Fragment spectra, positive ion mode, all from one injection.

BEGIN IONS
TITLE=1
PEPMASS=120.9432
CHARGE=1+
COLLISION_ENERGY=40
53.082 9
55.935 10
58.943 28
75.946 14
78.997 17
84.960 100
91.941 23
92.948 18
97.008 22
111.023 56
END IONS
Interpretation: Likely inorganic or metal-containing ion. The spectrum may be mixed. Eluted at 2.4 min.

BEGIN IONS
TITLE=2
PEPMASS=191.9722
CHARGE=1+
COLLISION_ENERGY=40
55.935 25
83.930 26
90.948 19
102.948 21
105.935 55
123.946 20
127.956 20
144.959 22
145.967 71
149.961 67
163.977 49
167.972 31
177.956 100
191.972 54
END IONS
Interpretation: Likely inorganic or metal-containing ion. The spectrum may be mixed. Eluted at 2.4 min.

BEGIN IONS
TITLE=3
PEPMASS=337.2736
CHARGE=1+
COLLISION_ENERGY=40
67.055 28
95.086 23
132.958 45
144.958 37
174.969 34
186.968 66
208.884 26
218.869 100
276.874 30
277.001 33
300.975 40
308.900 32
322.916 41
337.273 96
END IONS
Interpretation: Ion formula C21H37O3+; adduct and structure open. This scan alone may not settle the call. Some main peaks are unassigned, so the spectrum may be mixed. The spectrum may be mixed. Eluted at 2.4 min.

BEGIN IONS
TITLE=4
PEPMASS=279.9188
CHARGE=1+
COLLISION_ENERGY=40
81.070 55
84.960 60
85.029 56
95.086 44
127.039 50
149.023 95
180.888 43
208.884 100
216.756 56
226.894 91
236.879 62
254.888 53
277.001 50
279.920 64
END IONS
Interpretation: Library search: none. Formula: undetermined. The spectrum may be mixed. Eluted at 2.4 min.

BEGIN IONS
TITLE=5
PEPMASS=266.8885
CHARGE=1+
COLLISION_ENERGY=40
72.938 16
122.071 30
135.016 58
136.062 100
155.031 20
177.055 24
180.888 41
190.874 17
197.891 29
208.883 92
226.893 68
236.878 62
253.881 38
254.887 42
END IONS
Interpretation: Likely inorganic or metal-containing ion. The spectrum may be mixed. Eluted at 2.4 min.

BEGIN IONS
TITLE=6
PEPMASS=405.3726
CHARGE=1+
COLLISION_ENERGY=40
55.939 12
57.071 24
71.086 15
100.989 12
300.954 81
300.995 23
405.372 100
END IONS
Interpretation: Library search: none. Formula: undetermined. By mass alone: 71.086 C5H11+, 57.071 C4H9+. Eluted at 2.4 min.

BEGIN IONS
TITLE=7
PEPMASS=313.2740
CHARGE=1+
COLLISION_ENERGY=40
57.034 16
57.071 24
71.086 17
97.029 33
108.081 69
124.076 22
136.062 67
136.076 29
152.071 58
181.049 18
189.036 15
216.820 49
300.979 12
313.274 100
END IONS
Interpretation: Ion formula probably C19H37O3+. This spectrum alone may not be enough to confirm it. Some main peaks are unassigned, so the spectrum may be mixed. Eluted at 2.4 min.

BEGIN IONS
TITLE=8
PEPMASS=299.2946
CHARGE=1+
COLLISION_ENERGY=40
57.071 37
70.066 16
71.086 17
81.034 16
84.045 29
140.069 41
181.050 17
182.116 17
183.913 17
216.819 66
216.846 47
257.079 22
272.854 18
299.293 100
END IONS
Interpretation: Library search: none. Formula: undetermined. By mass alone: 84.045 C4H6NO+, 81.034 C5H5O+, 71.086 C5H11+, 70.066 C4H8N+, 57.071 C4H9+. Eluted at 2.4 min.

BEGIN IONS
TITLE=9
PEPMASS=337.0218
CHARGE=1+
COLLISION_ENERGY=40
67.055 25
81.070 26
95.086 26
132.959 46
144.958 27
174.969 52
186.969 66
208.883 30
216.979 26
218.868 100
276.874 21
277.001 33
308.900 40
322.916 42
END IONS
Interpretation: Likely inorganic or metal-containing ion. The spectrum may be mixed. Eluted at 2.4 min.

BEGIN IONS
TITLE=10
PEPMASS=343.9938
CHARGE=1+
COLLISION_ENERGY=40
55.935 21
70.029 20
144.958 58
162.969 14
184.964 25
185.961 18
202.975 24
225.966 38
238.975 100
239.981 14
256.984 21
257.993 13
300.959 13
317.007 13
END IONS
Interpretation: Likely inorganic or metal-containing ion. Eluted at 2.4 min.

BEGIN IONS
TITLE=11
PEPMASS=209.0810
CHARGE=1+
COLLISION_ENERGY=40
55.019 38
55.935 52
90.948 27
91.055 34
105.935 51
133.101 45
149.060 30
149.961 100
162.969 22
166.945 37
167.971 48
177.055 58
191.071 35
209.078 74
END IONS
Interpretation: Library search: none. Formula: undetermined. Neutral losses: H2O to 191.071, CH4O to 177.055. By mass alone: 133.101 C10H13+, 91.055 C7H7+, 55.019 C3H3O+. The spectrum may be mixed. Eluted at 2.4 min.

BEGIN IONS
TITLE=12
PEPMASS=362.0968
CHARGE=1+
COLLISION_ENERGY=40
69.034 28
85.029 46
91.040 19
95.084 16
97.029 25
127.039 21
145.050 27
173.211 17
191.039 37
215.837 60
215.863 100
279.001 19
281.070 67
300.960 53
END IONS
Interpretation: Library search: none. Formula: undetermined. By mass alone: 97.029 C5H5O2+, 91.040 C3H7O3+, 85.029 C4H5O2+, 69.034 C4H5O+. Eluted at 2.4 min.

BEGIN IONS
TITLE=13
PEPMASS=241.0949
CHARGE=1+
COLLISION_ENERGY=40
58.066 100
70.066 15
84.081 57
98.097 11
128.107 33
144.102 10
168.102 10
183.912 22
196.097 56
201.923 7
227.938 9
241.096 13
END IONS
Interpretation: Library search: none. Tentative formulas, best first: C12H14N2NaO2+ 0.22. By mass alone: 98.097 C6H12N+, 84.081 C5H10N+, 70.066 C4H8N+, 58.066 C3H8N+. The spectrum may be mixed. Eluted at 2.4 min.

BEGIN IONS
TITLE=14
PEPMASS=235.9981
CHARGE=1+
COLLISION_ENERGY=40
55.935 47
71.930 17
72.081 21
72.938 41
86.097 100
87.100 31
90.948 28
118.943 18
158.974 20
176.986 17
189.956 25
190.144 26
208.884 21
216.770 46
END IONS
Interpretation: Likely inorganic or metal-containing ion. The spectrum may be mixed. Eluted at 2.4 min.

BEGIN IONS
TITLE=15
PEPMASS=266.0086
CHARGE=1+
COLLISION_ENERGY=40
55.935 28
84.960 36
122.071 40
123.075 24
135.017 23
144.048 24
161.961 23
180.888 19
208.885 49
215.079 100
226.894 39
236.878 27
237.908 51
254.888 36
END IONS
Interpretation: Likely inorganic or metal-containing ion. The spectrum may be mixed. Eluted at 2.4 min.

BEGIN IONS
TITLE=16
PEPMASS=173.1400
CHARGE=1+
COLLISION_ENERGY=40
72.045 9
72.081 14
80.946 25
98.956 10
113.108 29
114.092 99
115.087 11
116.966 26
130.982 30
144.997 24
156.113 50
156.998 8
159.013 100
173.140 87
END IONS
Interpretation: Ion formula C7H17N4O+; adduct and structure open. Eluted at 2.5 min.

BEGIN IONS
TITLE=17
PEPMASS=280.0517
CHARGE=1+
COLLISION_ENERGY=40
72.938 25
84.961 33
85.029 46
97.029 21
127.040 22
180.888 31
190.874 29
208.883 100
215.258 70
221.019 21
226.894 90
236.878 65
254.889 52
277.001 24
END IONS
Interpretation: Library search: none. Formula: undetermined. The spectrum may be mixed. Eluted at 2.5 min.

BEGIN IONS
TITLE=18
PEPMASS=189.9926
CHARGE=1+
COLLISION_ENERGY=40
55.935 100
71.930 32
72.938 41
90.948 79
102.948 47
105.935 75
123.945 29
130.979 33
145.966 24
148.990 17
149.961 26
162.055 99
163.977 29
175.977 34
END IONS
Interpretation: Likely inorganic or metal-containing ion. Eluted at 2.5 min.

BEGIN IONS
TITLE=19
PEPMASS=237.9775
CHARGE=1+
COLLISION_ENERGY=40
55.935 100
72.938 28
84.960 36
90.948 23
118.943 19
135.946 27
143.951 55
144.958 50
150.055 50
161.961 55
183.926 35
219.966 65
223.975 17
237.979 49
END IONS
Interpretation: Likely inorganic or metal-containing ion. The spectrum may be mixed. Eluted at 2.5 min.

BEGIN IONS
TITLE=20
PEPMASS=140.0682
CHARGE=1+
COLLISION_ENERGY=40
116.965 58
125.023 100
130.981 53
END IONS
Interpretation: Ion formula probably C5H11NNaO2+. Possibly formed in the source. Some main peaks are unassigned, so the spectrum may be mixed. Eluted at 2.5 min.

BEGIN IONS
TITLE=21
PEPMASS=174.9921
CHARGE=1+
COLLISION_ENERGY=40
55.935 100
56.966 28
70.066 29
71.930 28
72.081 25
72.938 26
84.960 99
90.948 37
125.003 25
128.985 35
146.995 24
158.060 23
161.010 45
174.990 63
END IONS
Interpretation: Likely inorganic or metal-containing ion. The spectrum may be mixed. Eluted at 2.5 min.

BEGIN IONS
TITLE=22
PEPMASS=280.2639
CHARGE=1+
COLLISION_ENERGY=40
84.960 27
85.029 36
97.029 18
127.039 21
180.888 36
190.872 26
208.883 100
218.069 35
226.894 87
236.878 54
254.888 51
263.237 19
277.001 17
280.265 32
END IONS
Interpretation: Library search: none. Formula: undetermined. The spectrum may be mixed. Eluted at 2.5 min.

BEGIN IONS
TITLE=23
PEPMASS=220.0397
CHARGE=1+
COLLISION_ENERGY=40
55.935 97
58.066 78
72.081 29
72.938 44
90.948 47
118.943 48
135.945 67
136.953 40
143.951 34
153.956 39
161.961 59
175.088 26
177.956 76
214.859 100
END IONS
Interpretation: Likely inorganic or metal-containing ion. The spectrum may be mixed. Eluted at 2.5 min.

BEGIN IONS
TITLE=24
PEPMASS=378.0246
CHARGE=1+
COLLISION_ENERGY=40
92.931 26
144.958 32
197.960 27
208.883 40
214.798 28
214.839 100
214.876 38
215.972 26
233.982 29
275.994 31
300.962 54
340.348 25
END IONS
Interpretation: Likely inorganic or metal-containing ion. Eluted at 2.5 min.

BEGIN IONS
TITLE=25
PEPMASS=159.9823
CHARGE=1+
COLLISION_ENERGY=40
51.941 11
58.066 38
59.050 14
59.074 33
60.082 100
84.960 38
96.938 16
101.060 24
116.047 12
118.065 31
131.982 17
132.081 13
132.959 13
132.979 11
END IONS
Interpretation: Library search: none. Formula: undetermined. The spectrum may be mixed. Eluted at 2.5 min.

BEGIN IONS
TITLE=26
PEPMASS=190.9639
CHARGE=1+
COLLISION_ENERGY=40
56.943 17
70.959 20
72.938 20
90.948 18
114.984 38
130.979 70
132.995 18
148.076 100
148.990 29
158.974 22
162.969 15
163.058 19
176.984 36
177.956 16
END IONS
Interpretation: Likely inorganic or metal-containing ion. The spectrum may be mixed. Eluted at 2.5 min.

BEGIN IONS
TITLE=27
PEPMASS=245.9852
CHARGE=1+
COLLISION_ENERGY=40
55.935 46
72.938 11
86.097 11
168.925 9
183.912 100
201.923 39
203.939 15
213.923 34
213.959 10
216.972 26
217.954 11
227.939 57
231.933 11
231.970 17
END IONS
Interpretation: Likely inorganic or metal-containing ion. The spectrum may be mixed. Eluted at 2.5 min.

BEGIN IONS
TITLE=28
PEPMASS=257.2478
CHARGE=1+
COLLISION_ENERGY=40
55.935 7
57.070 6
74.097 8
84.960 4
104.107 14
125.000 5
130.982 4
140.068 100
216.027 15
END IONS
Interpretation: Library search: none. Formula: undetermined. By mass alone: 57.070 C4H9+. The spectrum may be mixed. Eluted at 2.5 min.

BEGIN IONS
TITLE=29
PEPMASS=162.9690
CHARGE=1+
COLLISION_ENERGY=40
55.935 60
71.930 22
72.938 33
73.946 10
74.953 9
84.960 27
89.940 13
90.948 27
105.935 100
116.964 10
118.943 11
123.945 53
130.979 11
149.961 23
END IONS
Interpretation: Likely inorganic or metal-containing ion. The spectrum may be mixed. Eluted at 2.5 min.

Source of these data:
Sample origin: Triticum aestivum
MS platform: Thermo Q Exactive HF-X Orbitrap
Strain: Zhengmai 7698
Material: grain
Extract: 80% methanol
Method: positive polarity, C18
Run details: sample source: wheat grains; chromatography: Reversed phase; Thermo Hypersil GOLD C18 (100 x 2.1mm, 1.9um)
Dataset: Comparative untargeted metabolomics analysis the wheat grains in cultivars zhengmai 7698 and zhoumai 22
